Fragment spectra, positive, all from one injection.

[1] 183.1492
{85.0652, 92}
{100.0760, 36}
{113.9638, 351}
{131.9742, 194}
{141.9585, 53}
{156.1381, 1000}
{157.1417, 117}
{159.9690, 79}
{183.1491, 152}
Ion C10H19N2O+, likely [M+H]+ of C10H18N2O; structure open. This scan alone may not settle the call. Retention time: 181 s.
Peaks: 85.0652 = C5H9O+ (loss of C5H10N2) | 156.1381 = C9H18NO+ (loss of HCN) | 183.1491 = C10H19N2O+ precursor

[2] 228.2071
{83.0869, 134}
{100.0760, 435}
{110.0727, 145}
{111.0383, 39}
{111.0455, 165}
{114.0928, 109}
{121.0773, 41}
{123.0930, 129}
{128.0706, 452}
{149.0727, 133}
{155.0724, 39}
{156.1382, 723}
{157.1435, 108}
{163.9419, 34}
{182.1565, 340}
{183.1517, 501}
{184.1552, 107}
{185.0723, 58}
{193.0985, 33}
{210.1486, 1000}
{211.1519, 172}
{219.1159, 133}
Tentative composition C12H26N3O+. This scan alone may not settle the call. Retention time: 181 s.

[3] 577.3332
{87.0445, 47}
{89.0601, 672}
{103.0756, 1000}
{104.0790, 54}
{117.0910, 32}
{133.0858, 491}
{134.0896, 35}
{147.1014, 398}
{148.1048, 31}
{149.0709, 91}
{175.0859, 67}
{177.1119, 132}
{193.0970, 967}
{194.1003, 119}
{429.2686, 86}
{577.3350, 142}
Tentative composition C28H45N6O7+. This spectrum alone may not be enough to confirm it. Retention time: 182 s.
Peaks: 87.0445 = C4H7O2+ | 103.0756 = C5H11O2+ | 147.1014 = C7H15O3+ | 149.0709 = C8H9N2O+ | 193.0970 = C10H13N2O2+ | 577.3350 = C28H45N6O7+ precursor

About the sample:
Sample origin: Homo sapiens
Acquired on: Q Exactive
Study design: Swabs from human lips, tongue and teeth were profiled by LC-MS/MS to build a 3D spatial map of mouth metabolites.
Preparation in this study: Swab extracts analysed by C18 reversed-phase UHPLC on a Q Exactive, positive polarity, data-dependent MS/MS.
Material: mouth swab
Method: C18 RP-UHPLC, Q Exactive, positive mode
Dataset: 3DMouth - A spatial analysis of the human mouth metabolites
